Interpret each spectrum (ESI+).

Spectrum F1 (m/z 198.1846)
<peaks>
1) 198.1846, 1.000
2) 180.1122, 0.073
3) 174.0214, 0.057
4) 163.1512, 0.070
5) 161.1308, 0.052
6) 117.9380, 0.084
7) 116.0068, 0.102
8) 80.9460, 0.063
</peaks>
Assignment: Tentative composition C12H24NO+. A better scan would help confirm this. Observed at 262 s.

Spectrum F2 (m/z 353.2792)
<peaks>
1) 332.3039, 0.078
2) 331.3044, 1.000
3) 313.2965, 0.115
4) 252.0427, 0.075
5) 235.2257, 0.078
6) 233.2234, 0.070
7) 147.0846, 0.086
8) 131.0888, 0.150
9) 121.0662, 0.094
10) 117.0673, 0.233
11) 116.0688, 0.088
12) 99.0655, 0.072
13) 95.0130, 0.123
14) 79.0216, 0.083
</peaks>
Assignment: Small ions: 99.0655 C3H7N4+, 95.0130 C5H3O2+. Observed at 434 s.

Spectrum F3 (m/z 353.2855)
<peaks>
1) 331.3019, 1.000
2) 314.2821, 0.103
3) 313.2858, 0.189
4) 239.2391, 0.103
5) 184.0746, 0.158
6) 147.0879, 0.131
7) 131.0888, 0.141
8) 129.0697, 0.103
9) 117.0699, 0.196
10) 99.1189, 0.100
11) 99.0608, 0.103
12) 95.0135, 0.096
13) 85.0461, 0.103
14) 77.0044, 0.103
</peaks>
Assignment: Small ions: 129.0697 C10H9+, 117.0699 C9H9+, 95.0135 C5H3O2+. Observed at 456 s.

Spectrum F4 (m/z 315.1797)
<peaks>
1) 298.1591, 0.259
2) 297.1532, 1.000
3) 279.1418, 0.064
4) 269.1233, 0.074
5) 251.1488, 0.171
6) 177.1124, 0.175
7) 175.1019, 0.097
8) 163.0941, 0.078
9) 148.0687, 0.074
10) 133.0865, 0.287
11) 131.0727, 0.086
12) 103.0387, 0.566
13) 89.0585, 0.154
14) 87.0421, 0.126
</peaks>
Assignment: Small ions: 133.0865 C6H13O3+, 103.0387 C4H7O3+. Observed at 138 s.

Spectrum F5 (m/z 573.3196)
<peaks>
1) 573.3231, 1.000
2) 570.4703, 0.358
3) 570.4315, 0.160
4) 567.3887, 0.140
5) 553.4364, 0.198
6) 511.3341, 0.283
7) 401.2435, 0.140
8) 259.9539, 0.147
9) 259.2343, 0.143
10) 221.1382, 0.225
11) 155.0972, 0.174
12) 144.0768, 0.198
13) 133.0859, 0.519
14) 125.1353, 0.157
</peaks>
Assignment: Small ions: 133.0859 C6H13O3+. Observed at 404 s.

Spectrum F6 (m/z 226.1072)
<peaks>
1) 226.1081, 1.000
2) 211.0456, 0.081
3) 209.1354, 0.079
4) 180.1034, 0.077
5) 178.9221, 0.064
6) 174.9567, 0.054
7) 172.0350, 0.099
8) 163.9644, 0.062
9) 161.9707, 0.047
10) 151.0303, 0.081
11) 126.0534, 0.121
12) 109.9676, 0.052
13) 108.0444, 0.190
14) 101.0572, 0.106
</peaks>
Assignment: Tentative composition C11H16NO4+. Observed at 36 s.

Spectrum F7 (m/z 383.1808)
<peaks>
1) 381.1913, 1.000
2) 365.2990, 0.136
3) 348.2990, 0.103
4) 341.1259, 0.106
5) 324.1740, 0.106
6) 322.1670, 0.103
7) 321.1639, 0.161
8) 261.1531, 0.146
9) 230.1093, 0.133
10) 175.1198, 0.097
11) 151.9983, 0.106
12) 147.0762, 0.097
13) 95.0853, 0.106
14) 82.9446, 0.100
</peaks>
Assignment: Small ions: 147.0762 C5H11N2O3+, 95.0853 C7H11+. Observed at 285 s.

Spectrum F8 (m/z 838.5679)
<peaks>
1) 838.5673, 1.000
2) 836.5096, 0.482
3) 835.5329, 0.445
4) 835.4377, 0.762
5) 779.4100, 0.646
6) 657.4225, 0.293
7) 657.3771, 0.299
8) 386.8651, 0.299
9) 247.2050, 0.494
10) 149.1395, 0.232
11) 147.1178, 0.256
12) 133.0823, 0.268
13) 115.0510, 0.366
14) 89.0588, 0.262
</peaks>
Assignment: Small ions: 149.1395 C5H17N4O+, 89.0588 C4H9O2+. Observed at 404 s.

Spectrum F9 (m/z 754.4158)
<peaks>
1) 754.4134, 1.000 (C43H56N5O7+ precursor)
2) 752.5088, 0.274
3) 752.4509, 0.346
4) 751.4659, 0.684
5) 751.4331, 0.611
6) 750.4769, 0.346
7) 694.3953, 0.291 (C41H52N5O5+)
8) 693.3787, 0.945 (C42H51N3O6+•)
9) 633.3629, 0.723 (C36H49N4O6+)
10) 573.3383, 0.517 (C40H45O3+)
11) 513.3209, 0.355
12) 451.3187, 0.252 (C30H43O3+)
13) 161.1329, 0.261 (C12H17+)
14) 145.1016, 0.334 (C11H13+)
</peaks>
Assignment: Tentative composition C43H56N5O7+. Observed at 405 s.
Chance of each structure for C43H55N5O7 [M+H]+: Vindesine, CCC1(O)CC2CN(CCc3c([nH]c4ccccc34)C(C(=O)OC)(c3cc4c(cc3OC)N(C)C3C(O)(C(N)=O)C(O)C5(CC)C=CCN6CCC43C65)C2)C1: 26% | something else: 74%

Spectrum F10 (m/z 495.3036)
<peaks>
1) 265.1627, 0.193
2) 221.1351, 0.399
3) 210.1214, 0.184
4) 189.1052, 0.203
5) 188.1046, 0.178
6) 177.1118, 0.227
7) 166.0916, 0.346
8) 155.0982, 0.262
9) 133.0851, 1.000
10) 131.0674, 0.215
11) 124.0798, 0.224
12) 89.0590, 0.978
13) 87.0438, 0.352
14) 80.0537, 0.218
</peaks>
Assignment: Small ions: 89.0590 C4H9O2+, 87.0438 C4H7O2+. Observed at 229 s.

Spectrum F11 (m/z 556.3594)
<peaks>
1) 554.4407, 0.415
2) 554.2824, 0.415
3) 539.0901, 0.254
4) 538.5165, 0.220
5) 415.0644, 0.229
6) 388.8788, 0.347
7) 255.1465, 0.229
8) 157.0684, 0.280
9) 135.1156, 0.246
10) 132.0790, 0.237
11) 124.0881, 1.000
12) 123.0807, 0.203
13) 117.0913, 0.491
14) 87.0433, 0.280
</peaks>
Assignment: Small ions: 123.0807 C8H11O+, 117.0913 C6H13O2+, 87.0433 C4H7O2+. Observed at 580 s.

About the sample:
Species: Homo sapiens
Acquired on: maXis impact HD
Extract: 90% ethanol-water
Material: stool (fecal swab)
Method: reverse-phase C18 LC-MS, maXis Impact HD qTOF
Title: American Gut Phase 1 - Metabolomics
